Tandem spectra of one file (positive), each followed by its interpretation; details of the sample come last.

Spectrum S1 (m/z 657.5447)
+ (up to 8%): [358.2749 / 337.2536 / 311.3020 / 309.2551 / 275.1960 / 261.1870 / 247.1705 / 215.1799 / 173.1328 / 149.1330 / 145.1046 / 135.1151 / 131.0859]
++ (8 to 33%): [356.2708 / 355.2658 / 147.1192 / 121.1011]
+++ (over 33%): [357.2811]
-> Likely formula C42H72O5 ([M+H]+, ion C42H73O5+). (p = 0.74). RT 9.1 min.
Possible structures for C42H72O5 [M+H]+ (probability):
  CCCCCCCCC=CCCCCCCCC(=O)OC1CCC2(C)C(CCC3C2CC(O)C2(C)C(C(C)CCC(=O)O)CCC32)C1, p=0.22
  CCCCCCCCC=CCCCCCCCC(=O)OC1CCC2(C)C(C1)CC(O)C1C2CCC2(C)C(C(C)CCC(=O)O)CCC12 (in silico), p=0.11
  CCCCCCCCC=CCCCCCCCC(=O)OC1CC2CC(O)CCC2(C)C2CCC3(C)C(C(C)CCC(=O)O)CCC3C12, p=0.05
  none of these, p=0.62
Peak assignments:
  357.2811 C24H37O2+
  355.2658 C24H35O2+
  337.2536 C24H33O+
  261.1870 C17H25O2+
  247.1705 C16H23O2+
  215.1799 C16H23+
  173.1328 C13H17+
  149.1330 C11H17+
  131.0859 C10H11+
  121.1011 C9H13+

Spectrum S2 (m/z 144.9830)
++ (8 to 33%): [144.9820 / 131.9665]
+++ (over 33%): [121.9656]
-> Best ion formula, uncertain: C2H7ClO3P+. A better scan would help confirm this. Much of the strong signal is not assigned to this ion. RT 9.1 min.

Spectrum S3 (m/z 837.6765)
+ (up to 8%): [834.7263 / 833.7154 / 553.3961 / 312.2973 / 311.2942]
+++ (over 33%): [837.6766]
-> Best ion formula, uncertain: C48H94NaO9+. RT 10.0 min.

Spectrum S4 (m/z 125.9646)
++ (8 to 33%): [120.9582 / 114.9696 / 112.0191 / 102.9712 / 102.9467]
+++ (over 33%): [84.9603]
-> Likely inorganic or metal-containing ion. (p = 0.80). RT 10.5 min.

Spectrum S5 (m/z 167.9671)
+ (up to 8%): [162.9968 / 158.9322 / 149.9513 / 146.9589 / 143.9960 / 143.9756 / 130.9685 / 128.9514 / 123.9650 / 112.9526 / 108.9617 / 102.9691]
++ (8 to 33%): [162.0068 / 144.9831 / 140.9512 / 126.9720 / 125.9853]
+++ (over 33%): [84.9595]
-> Likely inorganic or metal-containing ion. (p = 0.80). RT 10.5 min.

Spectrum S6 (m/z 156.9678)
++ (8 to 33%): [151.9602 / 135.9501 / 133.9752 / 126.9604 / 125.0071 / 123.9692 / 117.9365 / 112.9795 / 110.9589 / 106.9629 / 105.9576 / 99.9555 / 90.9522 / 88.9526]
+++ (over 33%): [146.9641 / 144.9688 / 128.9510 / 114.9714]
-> Likely inorganic or metal-containing ion. (p = 0.80). RT 10.9 min.

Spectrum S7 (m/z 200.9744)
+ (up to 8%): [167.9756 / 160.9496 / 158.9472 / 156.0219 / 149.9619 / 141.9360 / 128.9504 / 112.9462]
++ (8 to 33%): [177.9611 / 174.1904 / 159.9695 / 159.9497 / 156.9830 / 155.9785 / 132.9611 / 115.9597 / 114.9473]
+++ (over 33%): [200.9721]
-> Likely inorganic or metal-containing ion. A better scan would help confirm this. (p = 0.78). RT 12.2 min.

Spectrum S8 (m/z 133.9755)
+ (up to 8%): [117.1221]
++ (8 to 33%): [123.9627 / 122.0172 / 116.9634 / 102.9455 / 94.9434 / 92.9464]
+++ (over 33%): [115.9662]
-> Likely inorganic or metal-containing ion. (p = 0.80). RT 12.7 min.

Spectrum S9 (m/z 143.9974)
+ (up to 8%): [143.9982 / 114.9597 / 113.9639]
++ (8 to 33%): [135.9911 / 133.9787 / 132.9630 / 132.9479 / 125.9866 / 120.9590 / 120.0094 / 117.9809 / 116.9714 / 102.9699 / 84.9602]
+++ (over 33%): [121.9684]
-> Likely inorganic or metal-containing ion. A better scan would help confirm this. (p = 0.77). RT 12.8 min.

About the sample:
Organism or sample type: Homo sapiens
Mass spectrometer: maXis
Preparation in this study: Fecal swabs extracted in 90% ethanol with sonication, dried and resuspended; reverse-phase C18 UHPLC with water/acetonitrile and 0.1% formic acid, Bruker Impact HD qTOF, data-dependent MS/MS.
Sample: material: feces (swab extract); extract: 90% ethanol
Study: AMG 500 09202016
Tags: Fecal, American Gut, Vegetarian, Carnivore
